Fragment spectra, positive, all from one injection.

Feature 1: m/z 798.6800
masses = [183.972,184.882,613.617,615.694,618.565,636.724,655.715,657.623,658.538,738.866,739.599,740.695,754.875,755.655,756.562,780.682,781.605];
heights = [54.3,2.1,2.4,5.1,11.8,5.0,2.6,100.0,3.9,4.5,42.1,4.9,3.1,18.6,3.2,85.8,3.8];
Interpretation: Tentative composition C47H92NO8+. It comes off at 61.7 min.

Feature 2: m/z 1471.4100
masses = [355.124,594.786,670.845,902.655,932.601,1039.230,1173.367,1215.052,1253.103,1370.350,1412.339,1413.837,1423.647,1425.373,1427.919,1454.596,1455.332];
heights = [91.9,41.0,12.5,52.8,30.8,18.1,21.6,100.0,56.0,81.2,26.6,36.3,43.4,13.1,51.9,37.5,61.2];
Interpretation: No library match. No confident formula. Losses from the precursor: C2H6O to 1425.373, C3H9N to 1412.339. It comes off at 70.7 min.

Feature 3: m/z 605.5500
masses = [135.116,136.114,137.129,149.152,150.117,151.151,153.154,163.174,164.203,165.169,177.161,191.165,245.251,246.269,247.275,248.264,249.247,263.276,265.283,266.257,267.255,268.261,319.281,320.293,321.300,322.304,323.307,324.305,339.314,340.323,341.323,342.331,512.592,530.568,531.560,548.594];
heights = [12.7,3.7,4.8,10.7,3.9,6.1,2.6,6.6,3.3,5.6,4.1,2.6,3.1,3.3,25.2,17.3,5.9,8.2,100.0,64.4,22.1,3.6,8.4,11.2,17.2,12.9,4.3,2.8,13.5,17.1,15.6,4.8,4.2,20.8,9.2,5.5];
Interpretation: Tentative composition C39H73O4+. It comes off at 71.1 min.

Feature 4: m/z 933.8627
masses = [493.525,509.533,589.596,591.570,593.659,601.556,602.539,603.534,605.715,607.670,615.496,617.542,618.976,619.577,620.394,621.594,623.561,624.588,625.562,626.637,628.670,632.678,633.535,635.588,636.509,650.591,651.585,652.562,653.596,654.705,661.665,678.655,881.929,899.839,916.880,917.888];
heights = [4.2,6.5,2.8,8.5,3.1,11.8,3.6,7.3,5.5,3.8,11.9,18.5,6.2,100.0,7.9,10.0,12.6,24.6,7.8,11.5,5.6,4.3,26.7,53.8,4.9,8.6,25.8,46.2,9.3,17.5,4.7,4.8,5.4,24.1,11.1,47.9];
ann = ["","","","C39H75O3+","","C40H73O3+","","","","","","C39H71NO4+•","","C39H75N2O3+","","C39H77N2O3+","C39H75O5+","","","C44H82O+•","","","C39H71NO5+•","","","","","","","","C43H85N2O2+","","","","",""]
Interpretation: Tentative composition C58H113N2O6+. Another ion of the same compound would help confirm this. It comes off at 71.2 min.

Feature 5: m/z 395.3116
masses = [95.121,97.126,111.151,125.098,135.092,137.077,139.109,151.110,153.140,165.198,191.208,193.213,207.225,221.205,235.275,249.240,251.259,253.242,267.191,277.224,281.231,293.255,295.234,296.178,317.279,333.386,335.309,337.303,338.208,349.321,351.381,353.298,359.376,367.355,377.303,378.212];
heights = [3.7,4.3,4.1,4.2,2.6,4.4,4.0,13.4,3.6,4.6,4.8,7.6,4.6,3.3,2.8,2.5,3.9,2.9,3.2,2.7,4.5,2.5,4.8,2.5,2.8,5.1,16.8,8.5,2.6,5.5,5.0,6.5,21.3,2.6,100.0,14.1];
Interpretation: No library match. Ranked ion formulas (unconfirmed): C19H43N2O6+ 0.20. Losses from the precursor: H2O to 377.303. It comes off at 77.1 min.

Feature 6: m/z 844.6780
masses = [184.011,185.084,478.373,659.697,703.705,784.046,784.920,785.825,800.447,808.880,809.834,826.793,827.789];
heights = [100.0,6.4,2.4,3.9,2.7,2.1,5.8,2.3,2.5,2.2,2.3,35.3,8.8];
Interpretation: Tentative composition C48H95NO8P+. Much of the strong signal is not assigned to this ion. It comes off at 79.3 min.

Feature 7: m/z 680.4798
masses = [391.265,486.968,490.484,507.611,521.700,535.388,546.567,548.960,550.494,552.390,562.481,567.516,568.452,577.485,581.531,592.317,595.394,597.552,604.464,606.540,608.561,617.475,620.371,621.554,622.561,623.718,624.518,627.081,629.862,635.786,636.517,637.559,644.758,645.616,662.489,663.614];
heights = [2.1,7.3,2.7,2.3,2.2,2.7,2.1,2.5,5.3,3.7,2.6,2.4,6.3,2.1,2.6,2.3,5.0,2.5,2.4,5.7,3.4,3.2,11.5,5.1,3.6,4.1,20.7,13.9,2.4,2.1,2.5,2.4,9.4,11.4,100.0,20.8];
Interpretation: Tentative composition C42H67NO4P+. Another ion of the same compound would help confirm this. Much of the strong signal is not assigned to this ion. It comes off at 86.2 min.

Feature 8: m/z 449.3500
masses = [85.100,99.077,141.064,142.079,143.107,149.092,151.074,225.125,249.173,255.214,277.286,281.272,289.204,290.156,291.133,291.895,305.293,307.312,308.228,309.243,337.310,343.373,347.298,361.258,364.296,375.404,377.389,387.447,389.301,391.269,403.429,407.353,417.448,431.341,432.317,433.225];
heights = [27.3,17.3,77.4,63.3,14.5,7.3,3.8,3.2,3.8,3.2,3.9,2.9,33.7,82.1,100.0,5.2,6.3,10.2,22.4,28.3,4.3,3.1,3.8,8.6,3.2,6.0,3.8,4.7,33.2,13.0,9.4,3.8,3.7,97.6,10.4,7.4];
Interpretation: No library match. No confident formula. Losses from the precursor: H2O to 431.341. Small ions: 149.092 C5H13N2O3+, 143.107 C8H15O2+, 85.100 C6H13+. It comes off at 87.1 min.

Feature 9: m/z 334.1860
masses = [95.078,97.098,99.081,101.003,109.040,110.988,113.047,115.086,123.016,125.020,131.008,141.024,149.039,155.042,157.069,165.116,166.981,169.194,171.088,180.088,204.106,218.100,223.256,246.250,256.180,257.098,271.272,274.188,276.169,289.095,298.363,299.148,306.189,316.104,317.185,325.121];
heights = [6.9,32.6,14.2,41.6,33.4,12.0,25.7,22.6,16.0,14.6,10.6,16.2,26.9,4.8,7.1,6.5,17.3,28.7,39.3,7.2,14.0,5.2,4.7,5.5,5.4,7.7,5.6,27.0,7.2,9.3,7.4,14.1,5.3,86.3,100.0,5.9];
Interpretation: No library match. No confident formula. Small ions: 109.040 C5H5N2O+, 99.081 C6H11O+. It comes off at 87.5 min.

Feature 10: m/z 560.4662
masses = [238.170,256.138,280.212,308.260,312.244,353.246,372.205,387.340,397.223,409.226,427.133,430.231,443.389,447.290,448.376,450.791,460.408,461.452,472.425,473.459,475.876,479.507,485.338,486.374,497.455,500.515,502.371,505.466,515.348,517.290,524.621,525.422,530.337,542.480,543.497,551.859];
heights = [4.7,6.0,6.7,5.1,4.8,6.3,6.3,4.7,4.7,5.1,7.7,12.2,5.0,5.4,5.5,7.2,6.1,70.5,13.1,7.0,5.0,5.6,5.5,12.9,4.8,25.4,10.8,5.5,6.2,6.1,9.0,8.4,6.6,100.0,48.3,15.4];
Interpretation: Tentative composition C35H62NO4+. A better scan would help confirm this. Much of the strong signal is not assigned to this ion. It comes off at 87.9 min.

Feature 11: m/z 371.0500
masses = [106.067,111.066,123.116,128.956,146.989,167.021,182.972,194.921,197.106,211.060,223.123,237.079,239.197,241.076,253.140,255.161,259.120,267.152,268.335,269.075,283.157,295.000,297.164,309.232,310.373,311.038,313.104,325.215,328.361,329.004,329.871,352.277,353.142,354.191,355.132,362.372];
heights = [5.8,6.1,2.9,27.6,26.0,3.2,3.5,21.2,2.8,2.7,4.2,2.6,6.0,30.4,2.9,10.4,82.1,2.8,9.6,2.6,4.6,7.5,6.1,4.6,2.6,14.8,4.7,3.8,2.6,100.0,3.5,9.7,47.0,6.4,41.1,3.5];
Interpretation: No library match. No confident formula. Losses from the precursor: C3H6 to 329.004. Small ions: 111.066 C4H7N4+. It comes off at 87.9 min.

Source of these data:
Source: Mus musculus
Acquired on: LTQ Orbitrap Velos
Sample: material: lung; time: 1 days; method: lipidomics LC-MS/MS positive mode, LTQ Orbitrap Velos
Title: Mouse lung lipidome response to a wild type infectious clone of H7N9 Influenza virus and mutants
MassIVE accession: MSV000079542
